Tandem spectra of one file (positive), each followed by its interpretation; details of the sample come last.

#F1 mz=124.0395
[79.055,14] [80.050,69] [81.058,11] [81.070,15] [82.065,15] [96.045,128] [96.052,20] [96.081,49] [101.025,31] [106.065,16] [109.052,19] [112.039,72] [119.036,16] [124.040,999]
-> Best ion formula, uncertain: C6H6NO2+. Possibly formed in the source. (p = 0.67). RT = 7.9 min.
Peak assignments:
124.040 C6H6NO2+ precursor
96.045 C5H6NO+ loss of CO
80.050 C5H6N+ loss of CO2

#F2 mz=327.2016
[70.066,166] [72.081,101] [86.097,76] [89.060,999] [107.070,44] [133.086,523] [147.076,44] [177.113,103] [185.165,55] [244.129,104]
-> Fragments with one fitting formula: 133.086 C6H13O3+, 89.060 C4H9O2+, 86.097 C5H12N+, 72.081 C4H10N+, 70.066 C4H8N+. Possible markers: 133.086 (polyethylene glycol unit), 89.060 (polyethylene glycol unit), 70.066 (proline immonium). No formula scored well. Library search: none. RT = 8.0 min

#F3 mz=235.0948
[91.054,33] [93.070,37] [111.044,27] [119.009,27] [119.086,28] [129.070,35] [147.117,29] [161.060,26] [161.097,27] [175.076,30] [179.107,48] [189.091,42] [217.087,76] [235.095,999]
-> Best ion formula, uncertain: C11H16NaO4+. Another ion of the same compound would help confirm this. (p = 0.85). RT = 8.0 min.
Peak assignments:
235.095 C11H16NaO4+ precursor
175.076 C11H11O2+ loss of H5NaO2
161.097 C11H13O+ loss of H3NaO3
161.060 C10H9O2+ loss of CH7NaO2
129.070 C10H9+
119.086 C9H11+
111.044 C6H7O2+
93.070 C7H9+
91.054 C7H7+

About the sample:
MS platform: Q Exactive
Method: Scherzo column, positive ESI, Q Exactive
Run type: blank
Dataset: Tomato Endophyte Positive Mode
